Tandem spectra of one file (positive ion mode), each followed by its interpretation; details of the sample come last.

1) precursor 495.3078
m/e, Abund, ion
67.0546, 49, C5H7+
81.0701, 102, C6H9+
83.0857, 49, C6H11+
95.0856, 99, C7H11+
97.1013, 54, C7H13+
98.9843, 537, H4O4P+
109.1013, 67, C8H13+
155.0105, 1000, C3H8O5P+
173.0211, 230, C3H10O6P+
229.0474, 135, C6H14O7P+
Assignment: C24H48O8P+; most likely C24H47O8P as [M+H]+. No structure assigned. Class: Glycerophospholipids. (p = 0.99). It comes off at 5.3 min.

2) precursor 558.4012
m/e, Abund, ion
81.0701, 346, C6H9+
95.0856, 395, C7H11+
97.1013, 340, C7H13+
109.1013, 318, C8H13+
125.0962, 490, C8H13O+
189.1123, 386, C9H17O4+
227.1282, 1000, C12H19O4+
245.1384, 514, C12H21O5+
279.2317, 385, C18H31O2+
523.3634, 516, C30H51O7+ (H2O + NH3 lost)
Assignment: Ion formula probably C30H56NO8+. It comes off at 5.4 min.

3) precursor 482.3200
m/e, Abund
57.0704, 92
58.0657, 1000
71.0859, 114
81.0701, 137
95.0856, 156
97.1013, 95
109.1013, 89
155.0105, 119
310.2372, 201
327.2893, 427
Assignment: By mass alone: 109.1013 C8H13+, 97.1013 C7H13+, 95.0856 C7H11+, 81.0701 C6H9+, 71.0859 C5H11+, 58.0657 C3H8N+, 57.0704 C4H9+. Formula: undetermined. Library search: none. It comes off at 5.3 min.

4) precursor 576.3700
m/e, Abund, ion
57.0704, 249, C4H9+
81.0701, 231, C6H9+
97.1013, 439, C7H13+
107.0856, 226, C8H11+
125.0962, 704, C8H13O+
189.1123, 635, C9H17O4+
227.1281, 1000, C12H19O4+
371.2433, 538, C20H35O6+
397.2232, 288, 
415.2332, 221, C21H35O8+
Assignment: Ion formula probably C29H54NO10+. It comes off at 5.3 min.

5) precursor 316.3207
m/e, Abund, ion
57.0704, 227, C4H9+
71.0859, 235, C5H11+
74.0604, 1000, C3H8NO+
81.0701, 183, C6H9+
83.0857, 151, C6H11+
95.0856, 128, C7H11+
97.1013, 175, C7H13+
141.1275, 186, C9H17O+
299.2578, 312, 
316.3211, 372, precursor
Assignment: Ion formula probably C19H42NO2+. (p = 0.88). It comes off at 5.5 min.

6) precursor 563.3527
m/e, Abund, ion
81.0701, 59, C6H9+
93.0701, 37, C7H9+
95.0857, 56, C7H11+
109.1013, 34, C8H13+
121.1012, 41, 
125.0963, 36, C8H13O+
211.0943, 34, C9H16NaO4+
319.2245, 146, C18H32NaO3+
375.2511, 83, C21H36NaO4+
563.3560, 1000, precursor
Assignment: Ion formula probably C30H52NaO8+. It comes off at 5.4 min.

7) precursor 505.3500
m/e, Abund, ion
67.0547, 207, C5H7+
81.0702, 318, C6H9+
93.0701, 122, C7H9+
95.0857, 332, C7H11+
109.1014, 204, C8H13+
121.1013, 120, 
233.1152, 339, C12H18NaO3+
279.2317, 134, C18H31O2+
281.1719, 150, C14H26NaO4+
505.3526, 1000, precursor
Assignment: C28H50NaO6+; most likely C28H50O6 as [M+Na]+. No structure assigned. (p = 0.77). It comes off at 5.5 min.

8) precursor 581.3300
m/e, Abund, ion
81.0701, 442, C6H9+
93.0701, 336, C7H9+
95.0857, 416, C7H11+
107.0857, 293, C8H11+
109.1013, 294, C8H13+
121.1014, 315, 
125.0962, 340, C8H13O+
211.0943, 272, C9H16NaO4+
227.1279, 271, C12H19O4+
581.3274, 1000, precursor
Assignment: Ion formula probably C29H50NaO10+. It comes off at 5.3 min.

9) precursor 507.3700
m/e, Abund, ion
55.0548, 365, C4H7+
67.0547, 633, C5H7+
81.0701, 878, C6H9+
83.0857, 471, C6H11+
95.0857, 797, C7H11+
97.1013, 982, C7H13+
107.0857, 442, C8H11+
109.1013, 488, C8H13+
125.0962, 1000, C8H13O+
189.1123, 511, C9H17O4+
Assignment: Ion formula probably C30H51O6+. It comes off at 5.4 min.

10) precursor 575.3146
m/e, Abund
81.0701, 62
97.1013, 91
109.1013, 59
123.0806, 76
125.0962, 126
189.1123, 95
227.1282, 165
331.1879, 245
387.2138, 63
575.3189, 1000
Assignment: By mass alone: 123.0806 C8H11O+, 109.1013 C8H13+, 97.1013 C7H13+, 81.0701 C6H9+. Formula: undetermined. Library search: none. It comes off at 5.3 min.

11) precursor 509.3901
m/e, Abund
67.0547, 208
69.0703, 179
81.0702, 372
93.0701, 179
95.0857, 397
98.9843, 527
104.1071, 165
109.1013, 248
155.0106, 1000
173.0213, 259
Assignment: By mass alone: 109.1013 C8H13+, 104.1071 C5H14NO+, 95.0857 C7H11+, 93.0701 C7H9+, 81.0702 C6H9+, 69.0703 C5H9+, 67.0547 C5H7+. Formula: undetermined. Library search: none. It comes off at 5.5 min.

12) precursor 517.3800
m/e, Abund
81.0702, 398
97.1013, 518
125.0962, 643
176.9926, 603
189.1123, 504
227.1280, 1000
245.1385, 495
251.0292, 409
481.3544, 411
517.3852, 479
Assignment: By mass alone: 97.1013 C7H13+, 81.0702 C6H9+. Formula: undetermined. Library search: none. It comes off at 5.3 min.

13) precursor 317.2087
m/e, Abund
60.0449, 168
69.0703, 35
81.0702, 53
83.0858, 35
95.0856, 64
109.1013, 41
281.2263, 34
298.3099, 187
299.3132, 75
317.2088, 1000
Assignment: Ion formula probably C18H30NaO3+. It comes off at 5.3 min.

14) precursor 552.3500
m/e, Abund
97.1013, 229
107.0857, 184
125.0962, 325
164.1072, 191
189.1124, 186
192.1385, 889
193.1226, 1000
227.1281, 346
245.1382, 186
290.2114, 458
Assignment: By mass alone: 125.0962 C8H13O+, 107.0857 C8H11+, 97.1013 C7H13+. Tentative formulas, best first: C28H51NNaO8+ 0.18; C25H50N3O10+ 0.11. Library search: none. It comes off at 5.3 min.

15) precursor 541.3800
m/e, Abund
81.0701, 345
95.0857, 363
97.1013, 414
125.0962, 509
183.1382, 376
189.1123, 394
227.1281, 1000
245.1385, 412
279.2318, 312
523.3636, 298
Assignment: By mass alone: 125.0962 C8H13O+, 97.1013 C7H13+, 95.0857 C7H11+, 81.0701 C6H9+. Formula: undetermined. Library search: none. It comes off at 5.5 min.

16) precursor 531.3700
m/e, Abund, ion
57.0704, 406, C4H9+
81.0701, 366, C6H9+
95.0856, 352, C7H11+
97.1013, 673, C7H13+
109.1014, 363, C8H13+
125.0962, 979, C8H13O+
189.1123, 748, C9H17O4+
227.1280, 947, C12H19O4+
245.1383, 508, C12H21O5+
531.3691, 1000, precursor
Assignment: Ion formula C32H51O6+; adduct and structure open. This scan alone may not settle the call. (p = 0.94). It comes off at 5.3 min.

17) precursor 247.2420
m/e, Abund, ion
81.0702, 369, C6H9+
93.0701, 269, C7H9+
95.0857, 435, C7H11+
107.0857, 310, C8H11+
109.1014, 261, C8H13+
121.1013, 502, 
124.0871, 722, 
135.1170, 526, C10H15+
149.1327, 360, C11H17+ (C7H14 lost)
247.2422, 1000, precursor
Assignment: Ion formula C18H31+; adduct and structure open. (p = 1.00). It comes off at 5.4 min.

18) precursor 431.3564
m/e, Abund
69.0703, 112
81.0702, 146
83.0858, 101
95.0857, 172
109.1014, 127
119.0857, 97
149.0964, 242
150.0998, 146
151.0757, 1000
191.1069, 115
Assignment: By mass alone: 149.0964 C10H13O+, 119.0857 C9H11+, 109.1014 C8H13+, 95.0857 C7H11+, 83.0858 C6H11+, 81.0702 C6H9+, 69.0703 C5H9+. Tentative formulas, best first: C25H51O3S+ 0.30. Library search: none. It comes off at 5.5 min.

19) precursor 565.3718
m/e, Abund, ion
67.0547, 34, C5H7+
81.0702, 63, C6H9+
95.0856, 54, C7H11+
109.1014, 40, C8H13+
211.0944, 85, C9H16NaO4+
267.1202, 39, C12H20NaO5+
377.2679, 34, 
547.3610, 223, C30H52NaO7+ (H2O lost)
548.3633, 30, 
565.3726, 1000, precursor
Assignment: Ion formula probably C30H54NaO8+. (p = 0.52). It comes off at 5.4 min.

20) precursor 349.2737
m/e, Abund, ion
71.0858, 40, C5H11+
81.0701, 47, C6H9+
95.0855, 51, C7H11+
109.0648, 53, C7H9O+
123.0804, 200, C8H11O+
179.1431, 1000, C12H19O+
180.1464, 49, 
293.2106, 83, C18H29O3+ (C4H8 lost)
331.2630, 47, C22H35O2+ (H2O lost)
349.2740, 804, precursor
Assignment: [M+H]+ of C22H36O3; a weak lead is 12,15-Epoxy-13,14-dimethyleicosa-10,12,14-trienoic acid, CCCCCc1oc(C=CCCCCCCCCC(=O)O)c(C)c1C or something close to it. (p = 0.54). It comes off at 5.4 min.
Chance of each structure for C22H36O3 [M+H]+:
12,15-Epoxy-13,14-dimethyleicosa-10,12,14-trienoic acid, CCCCCc1oc(C=CCCCCCCCCC(=O)O)c(C)c1C (0.54)
other (0.46)

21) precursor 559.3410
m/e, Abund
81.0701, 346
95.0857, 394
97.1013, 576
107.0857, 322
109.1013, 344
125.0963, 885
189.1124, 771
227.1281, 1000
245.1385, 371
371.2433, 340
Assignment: Tentative formulas, best first: C29H52O8P+ 0.50. Top candidate: [M+H]+ of C29H51O8P. Under C29H52O8P+: main product ions: 245.1385 C12H21O5+, 227.1281 C12H19O4+, 189.1124 C9H17O4+, 125.0963 C8H13O+, 109.1013 C8H13+, 107.0857 C8H11+, 97.1013 C7H13+, 95.0857 C7H11+, 81.0701 C6H9+. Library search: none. It comes off at 5.3 min.

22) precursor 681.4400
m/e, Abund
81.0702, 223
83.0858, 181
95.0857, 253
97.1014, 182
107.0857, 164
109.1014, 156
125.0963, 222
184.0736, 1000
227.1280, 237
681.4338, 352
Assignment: By mass alone: 125.0963 C8H13O+, 109.1014 C8H13+, 107.0857 C8H11+, 97.1014 C7H13+, 95.0857 C7H11+, 83.0858 C6H11+, 81.0702 C6H9+. Formula: undetermined. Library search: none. It comes off at 5.5 min.

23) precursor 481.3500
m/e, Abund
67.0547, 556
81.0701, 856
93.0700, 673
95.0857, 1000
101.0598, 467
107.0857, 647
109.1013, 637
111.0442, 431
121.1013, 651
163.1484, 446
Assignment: By mass alone: 163.1484 C12H19+, 111.0442 C6H7O2+, 109.1013 C8H13+, 107.0857 C8H11+, 95.0857 C7H11+, 93.0700 C7H9+, 81.0701 C6H9+, 67.0547 C5H7+. Tentative formulas, best first: C28H49O6+ 0.35. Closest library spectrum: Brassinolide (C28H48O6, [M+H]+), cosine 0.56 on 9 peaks; too weak to name it. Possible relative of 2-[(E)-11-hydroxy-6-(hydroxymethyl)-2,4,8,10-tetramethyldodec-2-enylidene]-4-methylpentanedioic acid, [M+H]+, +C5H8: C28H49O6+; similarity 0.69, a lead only. It comes off at 5.4 min.

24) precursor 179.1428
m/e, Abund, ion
58.0657, 380, 
67.0547, 582, C5H7+
79.0545, 399, C6H7+
81.0701, 723, C6H9+ (C6H10O lost)
91.0543, 570, C7H7+ (C5H12O lost)
95.0857, 665, C7H11+ (C5H8O lost)
119.0493, 856, 
119.0857, 381, C9H11+ (C3H8O lost)
161.1327, 367, C12H17+ (H2O lost)
179.1431, 1000, precursor
Assignment: Ion formula C12H19O+; adduct and structure open. (p = 1.00). It comes off at 5.3 min.

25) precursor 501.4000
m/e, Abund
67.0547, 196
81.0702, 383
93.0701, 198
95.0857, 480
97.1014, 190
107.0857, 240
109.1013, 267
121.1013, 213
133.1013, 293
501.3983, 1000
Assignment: Ion formula probably C28H54NO6+. What was isolated is the M+1 isotope of that ion. (p = 0.52). It comes off at 5.5 min.

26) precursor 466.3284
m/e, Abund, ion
69.0703, 77, C5H9+
81.0701, 134, C6H9+
84.0810, 106, C5H10N+
95.0856, 117, C7H11+
109.1013, 91, C8H13+
155.0106, 89, C3H8O5P+
294.3153, 1000, C20H40N+
312.3258, 483, C20H42NO+
448.3176, 220, C23H47NO5P+ (H2O lost)
466.3285, 274, precursor
Assignment: Likely the lipid LPE O-18:1 (C23H48NO6P, [M+H]+). (p = 0.83). It comes off at 5.5 min.

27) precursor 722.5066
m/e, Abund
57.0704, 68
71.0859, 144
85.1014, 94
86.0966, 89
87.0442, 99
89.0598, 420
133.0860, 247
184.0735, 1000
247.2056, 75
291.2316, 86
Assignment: By mass alone: 89.0598 C4H9O2+, 87.0442 C4H7O2+, 86.0966 C5H12N+, 85.1014 C6H13+, 71.0859 C5H11+, 57.0704 C4H9+. Formula: undetermined. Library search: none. It comes off at 5.4 min.

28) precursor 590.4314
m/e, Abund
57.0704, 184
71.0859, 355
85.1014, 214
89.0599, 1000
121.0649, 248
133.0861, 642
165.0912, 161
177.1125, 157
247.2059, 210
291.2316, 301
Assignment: By mass alone: 121.0649 C8H9O+, 89.0599 C4H9O2+, 85.1014 C6H13+, 71.0859 C5H11+, 57.0704 C4H9+. Formula: undetermined. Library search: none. It comes off at 5.4 min.

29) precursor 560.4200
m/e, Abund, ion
67.0547, 217, C5H7+
81.0701, 314, C6H9+
95.0856, 323, C7H11+
97.1013, 407, C7H13+
125.0963, 529, C8H13O+
189.1123, 530, C9H17O4+
227.1282, 1000, C12H19O4+
245.1385, 823, C12H21O5+
337.2737, 367, C21H37O3+
507.3686, 617, C30H51O6+ (2 H2O + NH3 lost)
Assignment: Ion formula probably C30H58NO8+. It comes off at 5.4 min.

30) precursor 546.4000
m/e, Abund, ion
57.0704, 253, C4H9+
71.0859, 443, C5H11+
85.1014, 230, C6H13+
89.0598, 1000, 
95.0856, 268, C7H11+
121.0649, 327, C8H9O+
133.0860, 622, 
165.0912, 260, C10H13O2+
247.2058, 214, C17H27O+
291.2317, 251, C19H31O2+
Assignment: Ion formula probably C29H56NO8+. This scan alone may not settle the call. (p = 0.87). It comes off at 5.4 min.

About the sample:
Source: Homo sapiens
MS platform: Q Exactive
Study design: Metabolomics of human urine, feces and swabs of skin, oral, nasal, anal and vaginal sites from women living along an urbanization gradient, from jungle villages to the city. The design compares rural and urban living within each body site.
Method: C18 positive ESI, Q Exactive
Material: feces
Extract: ethanol-water (9:1)
Clinical group: healthy
Dataset: Amerindians UrbanizationGradient
Keywords: feces, urine, skin, urban
